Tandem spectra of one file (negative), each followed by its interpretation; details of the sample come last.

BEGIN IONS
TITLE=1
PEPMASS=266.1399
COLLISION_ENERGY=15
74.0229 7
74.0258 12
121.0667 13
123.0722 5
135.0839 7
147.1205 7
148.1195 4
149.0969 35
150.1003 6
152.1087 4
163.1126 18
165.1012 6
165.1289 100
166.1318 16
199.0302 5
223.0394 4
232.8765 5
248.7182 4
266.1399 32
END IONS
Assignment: Ion formula probably C14H20NO4-. (p = 0.79). Retention time: 431 s.
Peaks: 74.0258: C2H4NO2-; 121.0667: C8H9O-; 149.0969: C10H13O-; 152.1087: C9H14NO-; 163.1126: C11H15O-; 165.1289: C11H17O-; 266.1399: precursor

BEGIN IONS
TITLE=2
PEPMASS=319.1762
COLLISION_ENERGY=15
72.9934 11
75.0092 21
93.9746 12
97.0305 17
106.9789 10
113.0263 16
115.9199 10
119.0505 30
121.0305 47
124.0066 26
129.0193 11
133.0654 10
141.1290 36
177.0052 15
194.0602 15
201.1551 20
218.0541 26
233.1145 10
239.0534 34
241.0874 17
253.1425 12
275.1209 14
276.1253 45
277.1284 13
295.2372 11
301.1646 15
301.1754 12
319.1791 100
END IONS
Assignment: Neutral losses: H2O to 301.1646. Ranked ion formulas (unconfirmed): C16H23N4O3- (score 0.57, explains 66%). If right, neutral C16H24N4O3, [M-H]-. Under C16H23N4O3-: fragment formulas: 301.1646 C16H21N4O2-, 194.0602 C13H8NO-, 141.1290 C9H17O-, 133.0654 C9H9O-, 121.0305 C7H5O2-, 119.0505 C8H7O-, 97.0305 C5H5O2-, 75.0092 C2H3O3-, 72.9934 C2HO3-. Retention time: 432 s.

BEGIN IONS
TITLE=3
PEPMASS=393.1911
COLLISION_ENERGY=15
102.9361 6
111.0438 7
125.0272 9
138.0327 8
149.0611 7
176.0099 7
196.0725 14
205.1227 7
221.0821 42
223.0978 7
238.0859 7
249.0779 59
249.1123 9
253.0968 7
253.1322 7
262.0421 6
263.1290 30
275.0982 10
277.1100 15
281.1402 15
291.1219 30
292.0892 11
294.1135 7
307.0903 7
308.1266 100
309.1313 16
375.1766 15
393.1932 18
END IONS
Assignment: Ion formula probably C21H29O7-. (p = 0.57). Retention time: 432 s.
Peaks: 111.0438: C6H7O2-; 149.0611: C9H9O2-; 205.1227: C13H17O2-; 221.0821: C12H13O4-; 223.0978: C12H15O4-; 249.0779: C13H13O5-; 249.1123: C14H17O4-; 263.1290: C15H19O4-; 277.1100: C15H17O5-; 281.1402: C15H21O5-; 291.1219: C16H19O5-; 393.1932: precursor

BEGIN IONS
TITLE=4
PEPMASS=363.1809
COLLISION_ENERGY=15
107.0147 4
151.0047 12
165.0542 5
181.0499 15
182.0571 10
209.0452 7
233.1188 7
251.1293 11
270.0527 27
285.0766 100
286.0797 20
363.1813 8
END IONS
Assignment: Ion formula probably C20H27O6-. Much of the strong signal is not assigned to this ion. Retention time: 433 s.

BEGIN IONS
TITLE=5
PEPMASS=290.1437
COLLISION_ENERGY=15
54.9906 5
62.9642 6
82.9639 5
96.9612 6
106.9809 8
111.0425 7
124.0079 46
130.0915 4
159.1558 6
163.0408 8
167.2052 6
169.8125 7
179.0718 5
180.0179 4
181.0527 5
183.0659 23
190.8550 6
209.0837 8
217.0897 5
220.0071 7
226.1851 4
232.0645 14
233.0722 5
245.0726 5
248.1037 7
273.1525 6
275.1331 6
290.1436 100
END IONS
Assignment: Ranked ion formulas (unconfirmed): C13H24NO4S- (score 0.31, explains 56%). Retention time: 436 s.

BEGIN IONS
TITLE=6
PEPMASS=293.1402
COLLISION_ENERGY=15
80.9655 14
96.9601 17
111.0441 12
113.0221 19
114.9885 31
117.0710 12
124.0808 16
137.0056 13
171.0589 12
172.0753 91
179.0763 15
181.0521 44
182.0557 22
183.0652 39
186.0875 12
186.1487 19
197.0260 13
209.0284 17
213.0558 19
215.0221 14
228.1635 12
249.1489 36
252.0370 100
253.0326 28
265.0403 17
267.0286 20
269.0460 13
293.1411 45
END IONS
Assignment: Neutral losses: CO2 to 249.1489. Retention time: 440 s.

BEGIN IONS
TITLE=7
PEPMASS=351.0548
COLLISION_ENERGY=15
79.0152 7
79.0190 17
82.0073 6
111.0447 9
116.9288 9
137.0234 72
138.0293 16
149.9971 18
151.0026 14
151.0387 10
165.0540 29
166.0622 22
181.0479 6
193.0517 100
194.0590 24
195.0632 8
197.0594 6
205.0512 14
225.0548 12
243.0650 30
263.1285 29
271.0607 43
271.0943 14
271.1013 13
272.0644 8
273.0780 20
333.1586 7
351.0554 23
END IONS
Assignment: Unassigned. Retention time: 446 s.

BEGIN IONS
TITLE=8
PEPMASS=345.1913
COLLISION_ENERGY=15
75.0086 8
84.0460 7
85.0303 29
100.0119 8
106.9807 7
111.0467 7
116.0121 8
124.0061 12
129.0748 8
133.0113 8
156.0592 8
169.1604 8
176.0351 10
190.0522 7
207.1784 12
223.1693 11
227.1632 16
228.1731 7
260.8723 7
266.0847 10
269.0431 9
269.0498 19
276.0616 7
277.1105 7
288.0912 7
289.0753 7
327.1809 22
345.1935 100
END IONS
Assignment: Neutral losses: H2O to 327.1809, C6H8O6 to 169.1604. Retention time: 448 s.

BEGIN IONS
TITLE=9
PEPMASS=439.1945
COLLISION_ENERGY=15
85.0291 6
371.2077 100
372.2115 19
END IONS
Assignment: C20H32NaO9-; most likely C19H32O7 as [M-H+HCOONa]-. No structure assigned. This ion alone may not settle the call. (p = 0.81). Retention time: 452 s.
Peaks: 85.0291: C4H5O2-

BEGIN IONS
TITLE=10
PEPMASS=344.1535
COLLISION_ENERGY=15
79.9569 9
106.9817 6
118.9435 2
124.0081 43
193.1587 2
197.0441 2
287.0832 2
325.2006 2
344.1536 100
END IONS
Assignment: Ranked ion formulas (unconfirmed): C16H26NO5S- (score 0.45, explains 75%). Retention time: 458 s.

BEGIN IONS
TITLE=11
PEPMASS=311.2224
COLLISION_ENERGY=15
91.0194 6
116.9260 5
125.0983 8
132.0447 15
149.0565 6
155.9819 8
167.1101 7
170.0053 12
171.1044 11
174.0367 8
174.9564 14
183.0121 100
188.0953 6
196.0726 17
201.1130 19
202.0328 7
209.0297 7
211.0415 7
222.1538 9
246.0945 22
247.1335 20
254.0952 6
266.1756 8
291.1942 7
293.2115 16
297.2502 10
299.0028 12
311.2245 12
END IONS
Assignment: Ion formula probably C18H31O4-. Much of the strong signal is not assigned to this ion. Retention time: 462 s.

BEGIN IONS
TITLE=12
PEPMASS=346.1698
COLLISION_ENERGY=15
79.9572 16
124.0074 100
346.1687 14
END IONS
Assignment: Ranked ion formulas (unconfirmed): C16H28NO5S- (score 0.64, explains 75%). If right, neutral C16H29NO5S, [M-H]-. Retention time: 464 s.

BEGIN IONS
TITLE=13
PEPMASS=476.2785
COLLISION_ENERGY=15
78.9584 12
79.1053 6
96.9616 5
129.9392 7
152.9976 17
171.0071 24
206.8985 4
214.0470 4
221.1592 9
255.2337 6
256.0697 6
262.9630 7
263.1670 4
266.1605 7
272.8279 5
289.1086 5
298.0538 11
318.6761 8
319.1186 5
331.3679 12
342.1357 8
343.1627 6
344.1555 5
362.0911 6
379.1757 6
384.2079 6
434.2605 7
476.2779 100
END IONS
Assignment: Ion formula probably C23H43NO7P-. Retention time: 470 s.

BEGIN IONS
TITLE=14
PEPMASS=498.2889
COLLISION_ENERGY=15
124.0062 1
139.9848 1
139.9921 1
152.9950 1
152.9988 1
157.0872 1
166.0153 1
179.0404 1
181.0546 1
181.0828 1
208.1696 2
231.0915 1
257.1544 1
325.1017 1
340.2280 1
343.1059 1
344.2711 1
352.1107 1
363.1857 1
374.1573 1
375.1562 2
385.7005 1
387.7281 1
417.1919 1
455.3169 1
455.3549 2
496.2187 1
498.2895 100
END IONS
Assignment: Ion formula probably C26H44NO6S-. This scan alone may not settle the call. Retention time: 478 s.

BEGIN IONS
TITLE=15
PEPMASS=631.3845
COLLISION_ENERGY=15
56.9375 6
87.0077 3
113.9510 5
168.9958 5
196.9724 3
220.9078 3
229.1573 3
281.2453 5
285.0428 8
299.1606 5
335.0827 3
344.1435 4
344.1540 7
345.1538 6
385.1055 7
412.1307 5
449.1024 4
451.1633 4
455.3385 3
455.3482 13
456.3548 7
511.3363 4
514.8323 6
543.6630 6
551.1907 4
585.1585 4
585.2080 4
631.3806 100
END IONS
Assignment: Ion formula probably C36H55O9-. Retention time: 485 s.

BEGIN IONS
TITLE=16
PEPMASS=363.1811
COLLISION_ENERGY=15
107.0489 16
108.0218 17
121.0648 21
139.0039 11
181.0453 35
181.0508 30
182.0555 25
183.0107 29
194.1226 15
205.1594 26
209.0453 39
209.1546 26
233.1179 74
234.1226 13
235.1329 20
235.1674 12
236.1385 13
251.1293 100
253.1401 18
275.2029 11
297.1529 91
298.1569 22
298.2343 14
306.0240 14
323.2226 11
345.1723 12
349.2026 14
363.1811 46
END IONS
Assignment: Ion formula probably C20H27O6-. (p = 0.83). Retention time: 498 s.
Peaks: 107.0489: C7H7O-; 121.0648: C8H9O-; 181.0508: C9H9O4-; 205.1594: C14H21O-; 209.0453: C10H9O5-; 209.1546: C13H21O2-; 233.1179: C14H17O3-; 235.1329: C14H19O3-; 251.1293: C14H19O4-; 275.2029: C18H27O2-; 345.1723: C20H25O5-; 363.1811: precursor

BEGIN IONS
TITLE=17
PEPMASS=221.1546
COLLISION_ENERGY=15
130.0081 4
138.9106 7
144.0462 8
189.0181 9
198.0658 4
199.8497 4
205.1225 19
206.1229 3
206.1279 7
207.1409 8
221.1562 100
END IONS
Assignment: C14H21O2-; most likely C14H22O2 as [M-H]-. No structure assigned. Retention time: 509 s.

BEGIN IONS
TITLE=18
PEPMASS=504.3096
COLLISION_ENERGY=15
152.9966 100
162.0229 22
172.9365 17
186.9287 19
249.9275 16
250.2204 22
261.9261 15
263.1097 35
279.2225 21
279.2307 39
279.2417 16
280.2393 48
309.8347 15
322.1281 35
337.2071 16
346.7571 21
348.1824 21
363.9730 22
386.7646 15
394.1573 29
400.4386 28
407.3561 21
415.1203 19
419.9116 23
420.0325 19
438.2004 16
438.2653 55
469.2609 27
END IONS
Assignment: The ion is C25H47NO7P-. This scan alone may not settle the call. Much of the strong signal is not assigned to this ion. Retention time: 511 s.

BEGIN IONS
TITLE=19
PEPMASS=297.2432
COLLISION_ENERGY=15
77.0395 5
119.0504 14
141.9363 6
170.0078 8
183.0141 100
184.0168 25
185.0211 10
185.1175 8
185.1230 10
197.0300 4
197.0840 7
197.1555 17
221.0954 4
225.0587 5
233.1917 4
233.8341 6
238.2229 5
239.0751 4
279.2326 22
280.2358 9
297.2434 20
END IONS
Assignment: The ion is C18H33O3-. The spectrum may be mixed. Retention time: 518 s.

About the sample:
Mass spectrometer: Waters SYNAPT G2-S
